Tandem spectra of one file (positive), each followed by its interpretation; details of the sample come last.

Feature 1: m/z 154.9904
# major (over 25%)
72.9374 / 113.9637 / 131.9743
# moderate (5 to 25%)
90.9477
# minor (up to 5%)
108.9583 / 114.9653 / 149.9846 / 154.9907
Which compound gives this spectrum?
Likely inorganic or metal-containing ion. Confidence 0.80. Retention time: 5.4 min.

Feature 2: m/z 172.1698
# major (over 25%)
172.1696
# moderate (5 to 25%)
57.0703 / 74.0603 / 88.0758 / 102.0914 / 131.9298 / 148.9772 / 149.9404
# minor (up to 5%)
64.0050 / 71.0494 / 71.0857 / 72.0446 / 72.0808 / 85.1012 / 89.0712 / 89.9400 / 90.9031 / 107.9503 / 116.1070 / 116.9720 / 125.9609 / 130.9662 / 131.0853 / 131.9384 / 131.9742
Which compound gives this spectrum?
Composition C10H22NO+; not identified further. A better scan would help confirm this. Retention time: 5.1 min.

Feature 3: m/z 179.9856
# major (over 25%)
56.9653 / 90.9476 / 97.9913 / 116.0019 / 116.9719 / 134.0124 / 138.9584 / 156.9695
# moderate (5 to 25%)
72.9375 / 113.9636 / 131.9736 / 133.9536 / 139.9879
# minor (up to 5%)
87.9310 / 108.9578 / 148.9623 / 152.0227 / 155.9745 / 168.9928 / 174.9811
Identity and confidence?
Likely inorganic or metal-containing ion. Confidence 0.80. Retention time: 5.4 min.

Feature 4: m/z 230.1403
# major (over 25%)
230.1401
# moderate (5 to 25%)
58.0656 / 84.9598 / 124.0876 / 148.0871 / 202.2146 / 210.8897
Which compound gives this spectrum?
Low-mass fragments fit 148.0871 C8H10N3+, 58.0656 C3H8N+. Retention time: 5.5 min.

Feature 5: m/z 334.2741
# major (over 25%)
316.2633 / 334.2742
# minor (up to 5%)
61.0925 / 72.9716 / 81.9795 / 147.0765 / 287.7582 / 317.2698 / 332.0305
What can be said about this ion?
Composition C21H36NO2+; not identified further. A better scan would help confirm this. Confidence 0.97. Retention time: 5.2 min.
Annotated peaks: 334.2742 C21H36NO2+ (precursor) | 316.2633 C21H34NO+

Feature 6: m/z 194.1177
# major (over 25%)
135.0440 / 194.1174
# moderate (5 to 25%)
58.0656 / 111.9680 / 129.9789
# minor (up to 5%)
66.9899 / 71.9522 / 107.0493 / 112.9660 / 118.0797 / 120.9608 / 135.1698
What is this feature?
[M]+ of C11H16NO2; best candidate, uncertain: (4-carboxyphenyl)methyl-trimethylazanium, C[N+](C)(C)Cc1ccc(C(=O)O)cc1. Confidence 0.58. Retention time: 5.2 min.
Annotated peaks: 194.1174 C11H16NO2+ (precursor) | 135.0440 C8H7O2+ | 107.0493 C7H7O+ | 58.0656 C3H8N+
Possible structures for C11H16NO2 [M]+ (probability): (4-carboxyphenyl)methyl-trimethylazanium, C[N+](C)(C)Cc1ccc(C(=O)O)cc1 0.58 | (3-carboxyphenyl)methyl-trimethylazanium, C[N+](C)(C)Cc1cccc(C(=O)O)c1 0.06 | something else 0.36

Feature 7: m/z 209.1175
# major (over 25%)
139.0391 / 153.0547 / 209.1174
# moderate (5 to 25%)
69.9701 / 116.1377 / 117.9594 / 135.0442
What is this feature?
Ion C12H17O3+, likely [M+H]+ of C12H16O3; structure open. Confidence 0.73. Retention time: 5.2 min.
Annotated peaks: 209.1174 C12H17O3+ (precursor) | 153.0547 C8H9O3+ | 139.0391 C7H7O3+ | 135.0442 C8H7O2+

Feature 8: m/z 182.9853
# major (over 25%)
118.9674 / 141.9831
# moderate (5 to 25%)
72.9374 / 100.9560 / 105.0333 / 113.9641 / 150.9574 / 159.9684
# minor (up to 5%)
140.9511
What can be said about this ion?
Likely inorganic or metal-containing ion. Confidence 0.80. Retention time: 5.4 min.

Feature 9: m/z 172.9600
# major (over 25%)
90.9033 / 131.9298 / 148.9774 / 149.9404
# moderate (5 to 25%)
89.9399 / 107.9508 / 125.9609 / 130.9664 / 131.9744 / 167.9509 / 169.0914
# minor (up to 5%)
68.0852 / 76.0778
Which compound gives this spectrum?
Likely inorganic or metal-containing ion. Confidence 0.80. Retention time: 5.0 min.

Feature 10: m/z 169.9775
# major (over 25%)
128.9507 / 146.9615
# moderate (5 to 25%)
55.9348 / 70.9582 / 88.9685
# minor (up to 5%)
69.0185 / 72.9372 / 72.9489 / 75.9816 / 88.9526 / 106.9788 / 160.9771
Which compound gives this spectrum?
Likely inorganic or metal-containing ion. Confidence 0.80. Retention time: 5.1 min.

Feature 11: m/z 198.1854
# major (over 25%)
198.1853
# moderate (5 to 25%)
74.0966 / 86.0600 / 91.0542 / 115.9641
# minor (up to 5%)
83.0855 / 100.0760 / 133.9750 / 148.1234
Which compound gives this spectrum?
Best ion formula, uncertain: C12H24NO+. Confidence 0.90. Retention time: 5.5 min.
Annotated peaks: 198.1853 C12H24NO+ (precursor) | 100.0760 C5H10NO+ | 91.0542 C7H7+ | 86.0600 C4H8NO+ | 83.0855 C6H11+ | 74.0966 C4H12N+

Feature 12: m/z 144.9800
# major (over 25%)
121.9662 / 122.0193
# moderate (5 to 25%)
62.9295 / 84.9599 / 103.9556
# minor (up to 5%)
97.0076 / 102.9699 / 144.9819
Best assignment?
Likely inorganic or metal-containing ion. Confidence 0.80. Retention time: 5.4 min.

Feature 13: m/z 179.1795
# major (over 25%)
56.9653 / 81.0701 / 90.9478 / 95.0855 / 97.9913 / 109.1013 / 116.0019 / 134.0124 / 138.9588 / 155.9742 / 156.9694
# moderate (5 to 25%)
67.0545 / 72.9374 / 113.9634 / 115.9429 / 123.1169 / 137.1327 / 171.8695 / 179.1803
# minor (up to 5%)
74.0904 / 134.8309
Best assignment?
Composition C13H23+; not identified further. A better scan would help confirm this. Some main peaks are unassigned, so the spectrum may be mixed. Retention time: 5.5 min.

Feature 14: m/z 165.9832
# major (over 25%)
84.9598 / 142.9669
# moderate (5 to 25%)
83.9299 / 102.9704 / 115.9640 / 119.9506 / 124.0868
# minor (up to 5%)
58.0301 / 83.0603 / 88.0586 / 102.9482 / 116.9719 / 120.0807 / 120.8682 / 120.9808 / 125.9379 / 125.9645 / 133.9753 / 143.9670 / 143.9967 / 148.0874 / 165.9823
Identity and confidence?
Likely inorganic or metal-containing ion. Confidence 0.80. Retention time: 5.4 min.

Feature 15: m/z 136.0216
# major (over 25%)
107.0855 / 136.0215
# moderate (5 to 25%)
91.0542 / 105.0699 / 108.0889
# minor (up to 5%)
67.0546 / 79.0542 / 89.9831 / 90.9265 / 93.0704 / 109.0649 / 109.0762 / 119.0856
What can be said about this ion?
Unassigned. Retention time: 5.5 min.

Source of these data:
Source: Mus musculus
Acquired on: Q Exactive
Method: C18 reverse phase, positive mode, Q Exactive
Strain: C57BL/6N
Latitude and longitude as deposited: 40.10 N, 107.25 W
Setting: chronic disruption of rhythms
Time: day 64
Material: blood plasma
Social defeat: no (home cage control)
Treatment: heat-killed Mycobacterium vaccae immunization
Project: ONR Primary - plasma
MassIVE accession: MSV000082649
